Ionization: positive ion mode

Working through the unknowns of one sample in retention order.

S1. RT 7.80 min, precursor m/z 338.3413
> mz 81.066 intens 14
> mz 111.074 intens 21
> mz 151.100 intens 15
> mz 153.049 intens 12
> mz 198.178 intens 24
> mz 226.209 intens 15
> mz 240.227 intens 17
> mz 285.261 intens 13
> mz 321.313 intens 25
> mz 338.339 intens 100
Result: Best ion formula, uncertain: C22H44NO+.

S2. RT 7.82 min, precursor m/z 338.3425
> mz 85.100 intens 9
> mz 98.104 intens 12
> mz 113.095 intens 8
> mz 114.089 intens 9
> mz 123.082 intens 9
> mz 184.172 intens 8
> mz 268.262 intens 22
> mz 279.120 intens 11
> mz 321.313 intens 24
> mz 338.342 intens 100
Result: Best ion formula, uncertain: C22H44NO+.

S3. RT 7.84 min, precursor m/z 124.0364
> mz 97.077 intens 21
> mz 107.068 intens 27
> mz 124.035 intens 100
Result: Best ion formula, uncertain: C4H7NNaO2+. A better scan would help confirm this.

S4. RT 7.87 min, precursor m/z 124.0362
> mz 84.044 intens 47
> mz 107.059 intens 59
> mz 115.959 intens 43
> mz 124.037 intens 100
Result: Best ion formula, uncertain: C4H7NNaO2+. A better scan would help confirm this.

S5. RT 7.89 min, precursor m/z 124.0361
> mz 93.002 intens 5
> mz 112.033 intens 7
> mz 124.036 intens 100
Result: Best ion formula, uncertain: C4H7NNaO2+. A better scan would help confirm this.

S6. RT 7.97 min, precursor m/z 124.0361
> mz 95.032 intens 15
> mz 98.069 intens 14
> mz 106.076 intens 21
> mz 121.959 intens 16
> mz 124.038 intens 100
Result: Best ion formula, uncertain: C4H7NNaO2+. A better scan would help confirm this.

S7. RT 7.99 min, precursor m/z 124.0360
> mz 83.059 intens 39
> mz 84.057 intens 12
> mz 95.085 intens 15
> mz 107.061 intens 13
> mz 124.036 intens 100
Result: Best ion formula, uncertain: C4H7NNaO2+. A better scan would help confirm this.

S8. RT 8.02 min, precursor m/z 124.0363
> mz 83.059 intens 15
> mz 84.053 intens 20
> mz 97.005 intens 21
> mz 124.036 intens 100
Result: Best ion formula, uncertain: C4H7NNaO2+. A better scan would help confirm this.

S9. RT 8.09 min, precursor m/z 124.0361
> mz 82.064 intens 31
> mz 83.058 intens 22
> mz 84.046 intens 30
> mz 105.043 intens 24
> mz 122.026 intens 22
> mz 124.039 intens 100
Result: Best ion formula, uncertain: C4H7NNaO2+. A better scan would help confirm this.

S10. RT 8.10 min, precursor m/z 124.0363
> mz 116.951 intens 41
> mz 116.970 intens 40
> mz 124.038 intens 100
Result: Best ion formula, uncertain: C4H7NNaO2+. A better scan would help confirm this.

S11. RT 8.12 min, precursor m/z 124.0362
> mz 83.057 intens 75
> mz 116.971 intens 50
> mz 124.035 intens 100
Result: Best ion formula, uncertain: C4H7NNaO2+. A better scan would help confirm this.

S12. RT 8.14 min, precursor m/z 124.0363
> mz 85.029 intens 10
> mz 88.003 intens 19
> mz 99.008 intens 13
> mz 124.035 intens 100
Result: Best ion formula, uncertain: C4H7NNaO2+. A better scan would help confirm this.

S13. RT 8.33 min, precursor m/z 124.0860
> mz 83.061 intens 6 (C4H7N2+ (loss of C2H3N))
> mz 84.061 intens 4
> mz 124.086 intens 100 (C6H10N3+ precursor)
Result: Composition C6H10N3+; not identified further. A better scan would help confirm this. Confidence 0.95.

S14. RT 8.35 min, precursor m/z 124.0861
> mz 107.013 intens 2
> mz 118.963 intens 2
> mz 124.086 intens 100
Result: Best ion formula, uncertain: C6H10N3+. A better scan would help confirm this.

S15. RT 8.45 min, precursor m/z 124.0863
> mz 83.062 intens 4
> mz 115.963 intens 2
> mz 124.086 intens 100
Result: Best ion formula, uncertain: C6H10N3+. A better scan would help confirm this.

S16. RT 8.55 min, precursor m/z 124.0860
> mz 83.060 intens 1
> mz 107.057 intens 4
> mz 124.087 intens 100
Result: Composition C6H10N3+; not identified further. A better scan would help confirm this.

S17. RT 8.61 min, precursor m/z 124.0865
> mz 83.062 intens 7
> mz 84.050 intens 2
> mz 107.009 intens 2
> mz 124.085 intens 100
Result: Composition C6H10N3+; not identified further. A better scan would help confirm this.

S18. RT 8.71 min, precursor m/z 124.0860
> mz 83.045 intens 4
> mz 83.060 intens 2 (C4H7N2+ (loss of C2H3N))
> mz 97.064 intens 3
> mz 124.086 intens 100 (C6H10N3+ precursor)
Result: Composition C6H10N3+; not identified further. A better scan would help confirm this. Confidence 0.94.

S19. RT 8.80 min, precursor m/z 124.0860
> mz 83.061 intens 5 (C4H7N2+ (loss of C2H3N))
> mz 84.054 intens 1
> mz 107.058 intens 1
> mz 124.086 intens 100 (C6H10N3+ precursor)
Result: Best ion formula, uncertain: C6H10N3+. A better scan would help confirm this. Confidence 0.87.

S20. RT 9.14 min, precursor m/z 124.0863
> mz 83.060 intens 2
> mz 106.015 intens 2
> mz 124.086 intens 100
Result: Composition C6H10N3+; not identified further. A better scan would help confirm this.

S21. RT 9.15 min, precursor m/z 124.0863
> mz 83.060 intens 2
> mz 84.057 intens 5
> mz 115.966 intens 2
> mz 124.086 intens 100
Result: Composition C6H10N3+; not identified further. A better scan would help confirm this.

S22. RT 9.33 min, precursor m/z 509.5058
> mz 253.258 intens 20
> mz 254.250 intens 76
> mz 255.253 intens 13
> mz 271.275 intens 56 (C16H35N2O+)
> mz 272.275 intens 7
> mz 281.296 intens 40 (C18H37N2+)
> mz 282.283 intens 45
> mz 299.306 intens 60 (C18H39N2O+)
> mz 310.310 intens 12 (C20H40NO+)
> mz 509.504 intens 100 (C32H65N2O2+ precursor)
Result: C32H65N2O2+; most likely C32H64N2O2 as [M+H]+. No structure assigned. Likely class: Fatty Acyls. Confidence 0.92.
Possible structures for C32H64N2O2 [M+H]+ (probability): 50% N-[2-(tetradecanoylamino)ethyl]hexadecanamide, CCCCCCCCCCCCCCCC(=O)NCCNC(=O)CCCCCCCCCCCCC | 50% none of these

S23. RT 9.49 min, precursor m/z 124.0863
> mz 79.055 intens 3
> mz 83.061 intens 11 (C4H7N2+ (loss of C2H3N))
> mz 97.029 intens 5
> mz 124.087 intens 100 (C6H10N3+ precursor)
Result: Best ion formula, uncertain: C6H10N3+. Confidence 0.83.

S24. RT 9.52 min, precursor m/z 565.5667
> mz 281.294 intens 20 (C18H37N2+)
> mz 282.279 intens 54 (C18H36NO+)
> mz 283.281 intens 12
> mz 299.304 intens 39 (C18H39N2O+)
> mz 300.308 intens 6
> mz 309.325 intens 19 (C20H41N2+)
> mz 310.309 intens 47 (C20H40NO+)
> mz 311.314 intens 16
> mz 327.337 intens 42 (C20H43N2O+)
> mz 565.567 intens 100 (C36H73N2O2+ precursor)
Result: Likely N-[2-(hexadecanoylamino)ethyl]octadecanamide, CCCCCCCCCCCCCCCCCC(=O)NCCNC(=O)CCCCCCCCCCCCCCC or a close isomer (C36H72N2O2, [M+H]+). Confidence 0.72.
Possible structures for C36H72N2O2 [M+H]+ (probability): 72% N-[2-(hexadecanoylamino)ethyl]octadecanamide, CCCCCCCCCCCCCCCCCC(=O)NCCNC(=O)CCCCCCCCCCCCCCC | 28% none of these

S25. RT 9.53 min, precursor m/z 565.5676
> mz 281.297 intens 25 (C18H37N2+)
> mz 282.279 intens 82 (C18H36NO+)
> mz 283.283 intens 18
> mz 299.305 intens 42 (C18H39N2O+)
> mz 309.326 intens 23 (C20H41N2+)
> mz 310.311 intens 62 (C20H40NO+)
> mz 311.314 intens 10
> mz 327.337 intens 43 (C20H43N2O+)
> mz 328.341 intens 10
> mz 565.568 intens 100 (C36H73N2O2+ precursor)
Result: Likely N-[2-(hexadecanoylamino)ethyl]octadecanamide, CCCCCCCCCCCCCCCCCC(=O)NCCNC(=O)CCCCCCCCCCCCCCC or a close isomer (C36H72N2O2, [M+H]+). Likely class: Fatty Acyls. Confidence 0.73.
Possible structures for C36H72N2O2 [M+H]+ (probability): 73% N-[2-(hexadecanoylamino)ethyl]octadecanamide, CCCCCCCCCCCCCCCCCC(=O)NCCNC(=O)CCCCCCCCCCCCCCC | 27% none of these

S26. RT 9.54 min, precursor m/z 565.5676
> mz 281.295 intens 15 (C18H37N2+)
> mz 282.279 intens 46 (C18H36NO+)
> mz 283.283 intens 10
> mz 299.305 intens 31 (C18H39N2O+)
> mz 309.327 intens 18 (C20H41N2+)
> mz 310.311 intens 43 (C20H40NO+)
> mz 311.314 intens 9
> mz 327.337 intens 31 (C20H43N2O+)
> mz 328.340 intens 8
> mz 565.568 intens 100 (C36H73N2O2+ precursor)
Result: Likely N-[2-(hexadecanoylamino)ethyl]octadecanamide, CCCCCCCCCCCCCCCCCC(=O)NCCNC(=O)CCCCCCCCCCCCCCC or a close isomer (C36H72N2O2, [M+H]+). Likely class: Fatty Acyls. Confidence 0.73.
Possible structures for C36H72N2O2 [M+H]+ (probability): 73% N-[2-(hexadecanoylamino)ethyl]octadecanamide, CCCCCCCCCCCCCCCCCC(=O)NCCNC(=O)CCCCCCCCCCCCCCC | 27% none of these

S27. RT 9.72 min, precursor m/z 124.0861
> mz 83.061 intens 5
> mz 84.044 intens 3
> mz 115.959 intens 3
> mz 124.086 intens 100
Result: Composition C6H10N3+; not identified further. A better scan would help confirm this.

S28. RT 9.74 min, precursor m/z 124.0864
> mz 83.059 intens 2 (C4H7N2+ (loss of C2H3N))
> mz 99.090 intens 2
> mz 124.085 intens 100 (C6H10N3+ precursor)
Result: Composition C6H10N3+; not identified further. A better scan would help confirm this. Confidence 0.95.

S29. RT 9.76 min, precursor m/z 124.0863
> mz 83.060 intens 8 (C4H7N2+ (loss of C2H3N))
> mz 112.037 intens 3
> mz 116.978 intens 2
> mz 124.087 intens 100 (C6H10N3+ precursor)
Result: Best ion formula, uncertain: C6H10N3+. Confidence 0.84.

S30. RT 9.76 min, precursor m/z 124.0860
> mz 83.061 intens 7 (C4H7N2+ (loss of C2H3N))
> mz 115.965 intens 3
> mz 124.086 intens 100 (C6H10N3+ precursor)
Result: Best ion formula, uncertain: C6H10N3+. A better scan would help confirm this. Confidence 0.82.
